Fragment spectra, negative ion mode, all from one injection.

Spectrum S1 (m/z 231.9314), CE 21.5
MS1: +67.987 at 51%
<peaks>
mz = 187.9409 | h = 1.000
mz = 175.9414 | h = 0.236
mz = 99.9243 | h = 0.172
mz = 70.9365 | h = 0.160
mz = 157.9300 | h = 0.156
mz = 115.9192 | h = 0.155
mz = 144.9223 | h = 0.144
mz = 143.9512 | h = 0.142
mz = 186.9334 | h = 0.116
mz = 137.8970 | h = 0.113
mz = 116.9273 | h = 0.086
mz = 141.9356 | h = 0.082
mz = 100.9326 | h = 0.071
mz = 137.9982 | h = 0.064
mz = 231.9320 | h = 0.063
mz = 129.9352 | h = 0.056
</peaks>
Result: Reads as inorganic or metal-containing ion. Retention time: 30.5 min.

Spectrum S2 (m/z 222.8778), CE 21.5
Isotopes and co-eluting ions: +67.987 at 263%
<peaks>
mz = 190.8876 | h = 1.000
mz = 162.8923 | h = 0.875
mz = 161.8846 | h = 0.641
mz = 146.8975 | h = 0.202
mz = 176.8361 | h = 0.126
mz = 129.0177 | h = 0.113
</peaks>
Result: Reads as inorganic or metal-containing ion. Retention time: 30.5 min.

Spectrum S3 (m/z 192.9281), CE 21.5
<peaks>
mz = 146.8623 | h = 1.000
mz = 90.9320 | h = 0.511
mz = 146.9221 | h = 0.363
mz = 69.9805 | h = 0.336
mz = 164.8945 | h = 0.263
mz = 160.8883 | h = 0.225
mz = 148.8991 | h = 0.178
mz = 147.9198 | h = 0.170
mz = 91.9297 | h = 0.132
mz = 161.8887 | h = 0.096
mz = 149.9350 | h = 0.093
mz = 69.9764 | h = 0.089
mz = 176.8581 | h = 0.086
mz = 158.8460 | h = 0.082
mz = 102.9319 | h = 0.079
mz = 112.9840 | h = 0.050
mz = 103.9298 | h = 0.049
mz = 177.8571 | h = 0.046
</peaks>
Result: Reads as inorganic or metal-containing ion. The spectrum may be mixed. Retention time: 30.5 min.

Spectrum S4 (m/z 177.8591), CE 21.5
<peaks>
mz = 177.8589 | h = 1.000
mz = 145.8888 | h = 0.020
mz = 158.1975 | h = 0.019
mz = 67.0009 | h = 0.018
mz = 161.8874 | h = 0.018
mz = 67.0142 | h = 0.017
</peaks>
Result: Reads as inorganic or metal-containing ion. This scan alone may not settle the call. Retention time: 30.5 min.

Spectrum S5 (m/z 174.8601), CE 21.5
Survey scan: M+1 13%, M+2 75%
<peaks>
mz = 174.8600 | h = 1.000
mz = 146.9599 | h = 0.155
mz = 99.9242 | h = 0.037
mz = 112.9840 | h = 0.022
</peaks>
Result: Reads as inorganic or metal-containing ion. Retention time: 30.5 min.

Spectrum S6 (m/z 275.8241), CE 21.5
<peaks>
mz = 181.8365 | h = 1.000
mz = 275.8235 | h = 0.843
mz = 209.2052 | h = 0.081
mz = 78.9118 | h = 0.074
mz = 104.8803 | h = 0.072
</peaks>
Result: Reads as inorganic or metal-containing ion. Retention time: 30.5 min.

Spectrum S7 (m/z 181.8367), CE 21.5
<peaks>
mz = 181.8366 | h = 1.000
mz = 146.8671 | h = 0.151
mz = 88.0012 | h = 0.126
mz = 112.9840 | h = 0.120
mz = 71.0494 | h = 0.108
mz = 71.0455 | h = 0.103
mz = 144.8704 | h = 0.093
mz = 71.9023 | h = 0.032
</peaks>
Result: Reads as inorganic or metal-containing ion. This scan alone may not settle the call. Retention time: 30.5 min.

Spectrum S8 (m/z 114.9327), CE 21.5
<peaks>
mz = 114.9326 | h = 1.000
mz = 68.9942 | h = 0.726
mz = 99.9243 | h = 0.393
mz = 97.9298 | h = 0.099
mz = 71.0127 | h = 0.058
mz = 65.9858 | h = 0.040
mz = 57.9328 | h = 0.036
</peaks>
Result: Reads as inorganic or metal-containing ion. This scan alone may not settle the call. The spectrum may be mixed. Retention time: 30.5 min.

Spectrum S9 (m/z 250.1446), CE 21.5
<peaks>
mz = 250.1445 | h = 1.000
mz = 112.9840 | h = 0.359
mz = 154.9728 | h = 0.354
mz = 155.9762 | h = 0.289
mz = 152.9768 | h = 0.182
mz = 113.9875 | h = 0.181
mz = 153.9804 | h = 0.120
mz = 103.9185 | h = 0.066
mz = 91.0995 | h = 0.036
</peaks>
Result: Reads as inorganic or metal-containing ion. The spectrum may be mixed. Retention time: 30.5 min.

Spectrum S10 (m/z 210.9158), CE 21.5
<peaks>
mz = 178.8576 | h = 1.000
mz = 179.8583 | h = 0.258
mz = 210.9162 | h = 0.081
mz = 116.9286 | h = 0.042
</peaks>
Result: Reads as inorganic or metal-containing ion. The spectrum may be mixed. Retention time: 30.5 min.

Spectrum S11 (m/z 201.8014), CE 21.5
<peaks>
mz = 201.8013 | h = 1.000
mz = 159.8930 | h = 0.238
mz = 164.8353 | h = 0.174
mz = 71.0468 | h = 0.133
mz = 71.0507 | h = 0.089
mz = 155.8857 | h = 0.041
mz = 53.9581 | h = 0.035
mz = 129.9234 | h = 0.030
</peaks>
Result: Reads as inorganic or metal-containing ion. The spectrum may be mixed. Retention time: 30.5 min.

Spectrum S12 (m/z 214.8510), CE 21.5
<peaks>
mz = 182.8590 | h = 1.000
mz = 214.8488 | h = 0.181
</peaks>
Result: Reads as inorganic or metal-containing ion. This scan alone may not settle the call. The spectrum may be mixed. Retention time: 30.5 min.

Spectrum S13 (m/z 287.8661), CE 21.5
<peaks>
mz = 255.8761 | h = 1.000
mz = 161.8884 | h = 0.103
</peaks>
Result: Reads as inorganic or metal-containing ion. This scan alone may not settle the call. Retention time: 30.5 min.

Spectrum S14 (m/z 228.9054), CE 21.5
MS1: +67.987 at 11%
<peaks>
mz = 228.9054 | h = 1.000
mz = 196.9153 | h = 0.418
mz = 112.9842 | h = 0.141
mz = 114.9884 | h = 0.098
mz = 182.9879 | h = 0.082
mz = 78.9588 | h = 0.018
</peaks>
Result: Reads as inorganic or metal-containing ion. Retention time: 30.5 min.

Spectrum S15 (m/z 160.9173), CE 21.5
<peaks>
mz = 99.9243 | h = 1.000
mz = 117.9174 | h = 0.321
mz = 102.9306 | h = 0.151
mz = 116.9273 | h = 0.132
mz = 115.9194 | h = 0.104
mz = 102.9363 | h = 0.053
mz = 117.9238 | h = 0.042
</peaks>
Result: Reads as inorganic or metal-containing ion. The spectrum may be mixed. Retention time: 30.5 min.

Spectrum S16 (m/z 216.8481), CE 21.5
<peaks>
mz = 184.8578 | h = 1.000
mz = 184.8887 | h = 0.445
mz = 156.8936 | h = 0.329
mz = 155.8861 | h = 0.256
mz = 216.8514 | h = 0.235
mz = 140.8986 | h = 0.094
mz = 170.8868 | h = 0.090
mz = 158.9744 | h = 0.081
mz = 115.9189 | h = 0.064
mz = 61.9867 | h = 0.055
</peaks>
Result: Reads as inorganic or metal-containing ion. The spectrum may be mixed. Retention time: 30.5 min.

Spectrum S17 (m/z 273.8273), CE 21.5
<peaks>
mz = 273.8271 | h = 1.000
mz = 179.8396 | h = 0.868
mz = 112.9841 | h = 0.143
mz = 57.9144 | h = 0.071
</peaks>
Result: Reads as inorganic or metal-containing ion. This scan alone may not settle the call. Retention time: 30.5 min.

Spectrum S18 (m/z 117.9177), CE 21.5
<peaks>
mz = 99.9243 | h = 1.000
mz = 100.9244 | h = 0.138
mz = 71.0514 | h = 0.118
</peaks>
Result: Reads as inorganic or metal-containing ion. This scan alone may not settle the call. The spectrum may be mixed. Retention time: 30.5 min.

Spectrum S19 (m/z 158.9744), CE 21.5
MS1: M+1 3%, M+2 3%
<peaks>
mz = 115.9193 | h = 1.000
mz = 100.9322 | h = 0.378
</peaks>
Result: Reads as inorganic or metal-containing ion. Retention time: 30.5 min.

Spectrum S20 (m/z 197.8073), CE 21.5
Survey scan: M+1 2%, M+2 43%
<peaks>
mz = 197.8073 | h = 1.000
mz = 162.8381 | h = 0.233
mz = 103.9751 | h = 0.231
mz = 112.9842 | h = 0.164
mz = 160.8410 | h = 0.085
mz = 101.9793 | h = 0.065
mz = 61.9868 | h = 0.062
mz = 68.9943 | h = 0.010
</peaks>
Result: Reads as inorganic or metal-containing ion. Retention time: 30.5 min.

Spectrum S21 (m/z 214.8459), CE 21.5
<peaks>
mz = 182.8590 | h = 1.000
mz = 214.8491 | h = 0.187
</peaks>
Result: Reads as inorganic or metal-containing ion. This scan alone may not settle the call. The spectrum may be mixed. Retention time: 30.5 min.

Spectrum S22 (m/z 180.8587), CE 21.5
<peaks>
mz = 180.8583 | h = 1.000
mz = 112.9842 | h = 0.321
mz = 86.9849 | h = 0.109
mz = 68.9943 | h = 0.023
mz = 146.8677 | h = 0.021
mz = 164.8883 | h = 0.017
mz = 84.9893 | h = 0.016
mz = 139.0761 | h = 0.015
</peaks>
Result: Reads as inorganic or metal-containing ion. The spectrum may be mixed. Retention time: 30.5 min.

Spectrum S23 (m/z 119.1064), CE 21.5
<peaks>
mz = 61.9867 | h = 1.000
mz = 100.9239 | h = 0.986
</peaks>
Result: Reads as inorganic or metal-containing ion. This scan alone may not settle the call. The spectrum may be mixed. Retention time: 30.5 min.

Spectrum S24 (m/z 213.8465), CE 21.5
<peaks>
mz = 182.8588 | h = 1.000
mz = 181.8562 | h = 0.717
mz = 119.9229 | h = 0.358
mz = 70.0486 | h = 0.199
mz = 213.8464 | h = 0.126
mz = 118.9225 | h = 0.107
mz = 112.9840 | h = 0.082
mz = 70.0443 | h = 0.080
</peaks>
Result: Reads as inorganic or metal-containing ion. The spectrum may be mixed. Retention time: 30.5 min.

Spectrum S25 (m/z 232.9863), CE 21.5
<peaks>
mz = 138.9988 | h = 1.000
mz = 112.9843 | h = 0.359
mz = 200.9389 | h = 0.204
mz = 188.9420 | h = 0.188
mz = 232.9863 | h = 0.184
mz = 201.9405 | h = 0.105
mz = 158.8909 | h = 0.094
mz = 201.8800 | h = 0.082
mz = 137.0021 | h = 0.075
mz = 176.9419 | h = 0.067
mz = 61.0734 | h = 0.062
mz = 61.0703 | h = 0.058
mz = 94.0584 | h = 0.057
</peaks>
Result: Reads as inorganic or metal-containing ion. The spectrum may be mixed. Retention time: 30.5 min.

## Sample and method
Organism or sample type: Solanum lycopersicum
Mass spectrometer: Thermo Q Exactive Plus Orbitrap
Sample metadata: extract: isopropanol/chloroform/methanol lipid extraction; method: C30 reversed phase, negative mode; treatment: control (no waterlogging); material: roots; strain: Moneymaker; chromatography: Reversed phase; Thermo Accucore C30 (150 x 2.1mm,2.6um)
Study: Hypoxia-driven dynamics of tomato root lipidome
